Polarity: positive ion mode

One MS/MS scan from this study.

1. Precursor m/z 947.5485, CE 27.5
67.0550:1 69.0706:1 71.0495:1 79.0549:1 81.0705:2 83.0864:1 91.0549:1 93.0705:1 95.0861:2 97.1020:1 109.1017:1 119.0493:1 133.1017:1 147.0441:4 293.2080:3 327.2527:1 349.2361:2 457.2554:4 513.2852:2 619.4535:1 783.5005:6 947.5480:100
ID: Ion formula probably C53H80NaO13+. Confidence 0.53.
Assigned peaks: 67.0550 = C5H7+; 69.0706 = C5H9+; 71.0495 = C4H7O+; 79.0549 = C6H7+; 81.0705 = C6H9+; 83.0864 = C6H11+; 91.0549 = C7H7+; 93.0705 = C7H9+; 95.0861 = C7H11+; 97.1020 = C7H13+; 109.1017 = C8H13+; 119.0493 = C8H7O+; 133.1017 = C10H13+; 147.0441 = C9H7O2+; 327.2527 = C19H35O4+; 349.2361 = C19H34NaO4+; 457.2554 = C25H38NaO6+; 513.2852 = C30H41O7+; 783.5005 = C44H72NaO10+ (C9H8O3 lost); 947.5480 = C53H80NaO13+ precursor
